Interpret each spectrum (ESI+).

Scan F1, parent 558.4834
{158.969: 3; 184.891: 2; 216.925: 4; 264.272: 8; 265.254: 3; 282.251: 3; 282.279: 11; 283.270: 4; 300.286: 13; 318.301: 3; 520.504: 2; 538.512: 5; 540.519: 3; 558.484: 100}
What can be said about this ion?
Best ion formula, uncertain: C36H64NO3+. This scan alone may not settle the call. RT = 9.0 min

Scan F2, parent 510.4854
{196.206: 4 [C13H26N+]; 208.178: 7; 208.208: 29 [C14H26N+]; 224.238: 12 [C15H30N+]; 226.218: 5 [C14H28NO+]; 236.237: 100 [C16H30N+]; 237.241: 14; 254.250: 14 [C16H32NO+]; 255.251: 5; 256.262: 6 [C16H34NO+]}
Annotation?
Likely the lipid Cer 32:1;O2 (C32H63NO3, [M+H]+). (p = 0.80). RT = 9.1 min

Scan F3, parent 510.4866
{196.204: 9; 208.210: 40; 209.208: 7; 224.237: 17 [C15H30N+]; 226.213: 4; 236.239: 100 [C16H30N+]; 237.240: 22; 254.243: 9; 264.273: 7; 284.297: 4 [C18H38NO+]; 508.574: 8}
What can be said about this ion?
Tentatively the lipid Cer 32:1;O2 (C32H63NO3, [M+H]+). This scan alone may not settle the call. (p = 0.69). RT = 9.1 min

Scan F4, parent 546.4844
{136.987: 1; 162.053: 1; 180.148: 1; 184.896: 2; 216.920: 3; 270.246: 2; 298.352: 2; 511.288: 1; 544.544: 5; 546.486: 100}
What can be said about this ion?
Best ion formula, uncertain: C33H65NNaO3+. This scan alone may not settle the call. RT = 9.1 min

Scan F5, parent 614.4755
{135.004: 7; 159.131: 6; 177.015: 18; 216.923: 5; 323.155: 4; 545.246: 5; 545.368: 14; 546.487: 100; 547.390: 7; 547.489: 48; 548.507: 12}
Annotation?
Best ion formula, uncertain: C37H66NaO5+. What was isolated is the M+1 isotope of that ion. RT = 9.2 min

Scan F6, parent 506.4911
{135.124: 4; 182.191: 4 [C12H24N+]; 196.182: 6; 196.206: 15 [C13H26N+]; 197.214: 4; 208.207: 100 [C14H26N+]; 209.211: 15; 212.202: 5 [C13H26NO+]; 222.221: 10 [C15H28N+]; 226.220: 14 [C14H28NO+]; 227.201: 4 [C14H27O2+]; 236.238: 10 [C16H30N+]; 250.254: 20 [C17H32N+]; 251.258: 4}
What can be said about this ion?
Tentatively the lipid Cer 33:1;O2 (C33H65NO3, [M+H-H2O]+). (p = 0.69). RT = 9.2 min

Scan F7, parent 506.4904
{164.931: 5; 194.187: 6; 196.209: 16 [C13H26N+]; 208.146: 5; 208.182: 28; 208.207: 100 [C14H26N+]; 209.207: 13; 222.214: 11; 226.221: 14; 236.236: 15 [C16H30N+]; 238.256: 8 [C16H32N+]; 250.256: 22 [C17H32N+]; 251.243: 5; 322.316: 5}
What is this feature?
Tentatively the lipid Cer 33:1;O2 (C33H65NO3, [M+H-H2O]+). This scan alone may not settle the call. (p = 0.66). RT = 9.2 min

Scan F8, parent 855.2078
{158.963: 2; 223.066: 2; 226.957: 3; 285.011: 2 [C7H9O12+]; 299.060: 3; 355.071: 6; 356.060: 3; 357.052: 2; 357.076: 3; 359.024: 6; 361.018: 3; 371.090: 2; 431.093: 2; 855.207: 100 [C42H40NaO18+ precursor]}
Identity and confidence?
Best ion formula, uncertain: C42H40NaO18+. This scan alone may not settle the call. (p = 0.78). RT = 9.3 min

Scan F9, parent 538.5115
{196.205: 9 [C13H26N+]; 200.953: 10; 208.206: 85 [C14H26N+]; 209.207: 14; 226.220: 11; 252.270: 9 [C17H34N+]; 256.263: 20 [C16H34NO+]; 264.194: 7; 264.268: 100 [C18H34N+]; 265.268: 32; 266.278: 13; 282.278: 24 [C18H36NO+]; 284.296: 22 [C18H38NO+]; 522.526: 15}
What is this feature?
Tentatively the lipid Cer 34:1;O2 (C34H67NO3, [M+H]+). (p = 0.51). RT = 9.6 min

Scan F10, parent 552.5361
{196.208: 9 [C13H26N+]; 208.205: 100 [C14H26N+]; 209.210: 18; 210.222: 9 [C14H28N+]; 222.224: 71 [C15H28N+]; 223.226: 7; 226.221: 12; 240.234: 14 [C15H30NO+]; 264.267: 13 [C18H34N+]; 298.354: 5; 550.627: 65}
Which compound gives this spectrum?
Tentatively the lipid Cer 35:1;O2 (C35H69NO3, [M+H]+). (p = 0.63). RT = 9.7 min

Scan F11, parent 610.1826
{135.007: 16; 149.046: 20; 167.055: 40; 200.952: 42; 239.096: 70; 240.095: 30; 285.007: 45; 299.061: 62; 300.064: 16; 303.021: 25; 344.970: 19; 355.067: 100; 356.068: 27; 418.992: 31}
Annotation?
Reads as siloxane background ion. This scan alone may not settle the call. (p = 0.90). RT = 9.8 min

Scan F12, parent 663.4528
{158.969: 5; 200.957: 7; 226.951: 18; 383.141: 8 [C22H24O4P+]; 439.201: 27 [C26H32O4P+]; 440.211: 10; 495.266: 100 [C30H40O4P+]; 496.180: 7; 496.263: 24; 537.418: 5; 551.327: 33 [C34H48O4P+]; 552.329: 23; 607.382: 13; 608.399: 6}
Best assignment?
[M+H]+ of C42H63O4P, probably Tris(2,4-di-tert-butylphenyl)phosphate, CC(C)(C)c1ccc(OP(=O)(Oc2ccc(C(C)(C)C)cc2C(C)(C)C)Oc2ccc(C(C)(C)C)cc2C(C)(C)C)c(C(C)(C)C)c1. (p = 0.81). RT = 9.8 min.
Possible structures for C42H63O4P [M+H]+ (probability): Tris(2,4-di-tert-butylphenyl)phosphate, CC(C)(C)c1ccc(OP(=O)(Oc2ccc(C(C)(C)C)cc2C(C)(C)C)Oc2ccc(C(C)(C)C)cc2C(C)(C)C)c(C(C)(C)C)c1, p=0.81; something else, p=0.19

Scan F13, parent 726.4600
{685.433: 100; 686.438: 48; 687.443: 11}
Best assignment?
Ranked ion formulas (unconfirmed): C35H68NO14+ (score 0.09, explains 95%). RT = 9.8 min

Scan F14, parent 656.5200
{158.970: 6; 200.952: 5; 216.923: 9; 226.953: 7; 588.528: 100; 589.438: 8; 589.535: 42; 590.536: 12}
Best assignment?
Reads as inorganic or metal-containing ion. (p = 0.80). RT = 9.9 min

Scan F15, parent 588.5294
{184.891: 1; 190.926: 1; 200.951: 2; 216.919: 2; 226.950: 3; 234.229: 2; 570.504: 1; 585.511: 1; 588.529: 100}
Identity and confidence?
Reads as inorganic or metal-containing ion. This scan alone may not settle the call. (p = 0.73). RT = 9.9 min

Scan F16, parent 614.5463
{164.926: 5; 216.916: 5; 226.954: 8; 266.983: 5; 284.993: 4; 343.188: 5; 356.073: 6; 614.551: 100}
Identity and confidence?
Best ion formula, uncertain: C38H73NNaO3+. This ion alone may not settle the call. RT = 10.0 min

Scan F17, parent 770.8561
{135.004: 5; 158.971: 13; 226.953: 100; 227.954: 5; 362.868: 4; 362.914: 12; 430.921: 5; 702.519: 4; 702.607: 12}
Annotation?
Likely salt cluster ion: C11H7O18F6Na10+. This scan alone may not settle the call. (p = 0.82). RT = 10.1 min

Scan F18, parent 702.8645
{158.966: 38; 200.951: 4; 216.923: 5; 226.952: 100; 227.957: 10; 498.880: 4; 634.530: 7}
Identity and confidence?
Likely salt cluster ion: C10O10F15Na6+. (p = 0.64). RT = 10.1 min

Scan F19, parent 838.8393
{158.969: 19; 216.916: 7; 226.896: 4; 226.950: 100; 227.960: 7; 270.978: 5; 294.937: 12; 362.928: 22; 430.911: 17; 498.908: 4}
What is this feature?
Likely salt cluster ion: C12H8O20F6Na11+. (p = 0.89). RT = 10.1 min

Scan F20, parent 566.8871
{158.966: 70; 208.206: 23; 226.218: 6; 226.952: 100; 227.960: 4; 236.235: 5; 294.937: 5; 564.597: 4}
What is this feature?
Reads as inorganic or metal-containing ion. (p = 0.80). RT = 10.3 min

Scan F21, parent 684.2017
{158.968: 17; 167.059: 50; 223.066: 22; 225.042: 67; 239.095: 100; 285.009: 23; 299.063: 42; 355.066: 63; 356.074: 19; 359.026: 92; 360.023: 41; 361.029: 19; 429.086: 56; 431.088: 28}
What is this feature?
Reads as siloxane background ion. (p = 0.95). RT = 10.3 min

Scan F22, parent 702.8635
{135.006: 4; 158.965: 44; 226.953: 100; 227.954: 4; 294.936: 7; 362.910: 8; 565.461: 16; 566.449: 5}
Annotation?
Likely salt cluster ion: C7H14O21P2Na9+. This scan alone may not settle the call. (p = 0.57). RT = 10.4 min

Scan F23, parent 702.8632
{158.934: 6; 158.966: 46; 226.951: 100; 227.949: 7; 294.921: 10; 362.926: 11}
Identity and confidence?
Likely salt cluster ion: C7H14O21P2Na9+. This scan alone may not settle the call. (p = 0.57). RT = 10.5 min

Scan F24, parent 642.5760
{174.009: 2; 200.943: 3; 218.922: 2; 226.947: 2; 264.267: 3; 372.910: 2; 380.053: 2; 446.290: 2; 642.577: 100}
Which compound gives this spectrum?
Best ion formula, uncertain: C42H76NO3+. This scan alone may not settle the call. RT = 10.6 min

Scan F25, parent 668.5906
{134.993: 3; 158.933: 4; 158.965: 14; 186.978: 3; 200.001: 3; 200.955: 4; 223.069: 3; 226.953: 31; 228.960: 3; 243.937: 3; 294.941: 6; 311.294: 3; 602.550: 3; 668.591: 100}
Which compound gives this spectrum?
Best ion formula, uncertain: C44H78NO3+. This scan alone may not settle the call. RT = 10.6 min

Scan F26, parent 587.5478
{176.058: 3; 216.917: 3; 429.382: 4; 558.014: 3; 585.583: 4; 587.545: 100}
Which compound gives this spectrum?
Reads as inorganic or metal-containing ion. This scan alone may not settle the call. (p = 0.78). RT = 10.6 min

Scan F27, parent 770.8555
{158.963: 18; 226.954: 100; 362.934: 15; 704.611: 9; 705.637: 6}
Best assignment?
Likely salt cluster ion: C11H7O18F6Na10+. (p = 0.90). RT = 10.8 min

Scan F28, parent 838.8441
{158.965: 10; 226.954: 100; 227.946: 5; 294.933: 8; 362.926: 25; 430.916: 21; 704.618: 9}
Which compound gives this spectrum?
Likely salt cluster ion: C12H8O20F6Na11+. (p = 0.89). RT = 10.8 min

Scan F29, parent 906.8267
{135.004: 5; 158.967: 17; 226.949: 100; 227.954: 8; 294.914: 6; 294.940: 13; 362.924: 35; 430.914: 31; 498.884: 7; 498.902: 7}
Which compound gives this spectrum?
Likely salt cluster ion: C13H13O26Na14+. (p = 0.90). RT = 10.8 min

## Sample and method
Source given for the study: animalia
Instrument: maXis
Preparation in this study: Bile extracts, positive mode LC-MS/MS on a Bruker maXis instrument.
Material: bile
Method: positive mode LC-MS/MS, maXis
Dataset: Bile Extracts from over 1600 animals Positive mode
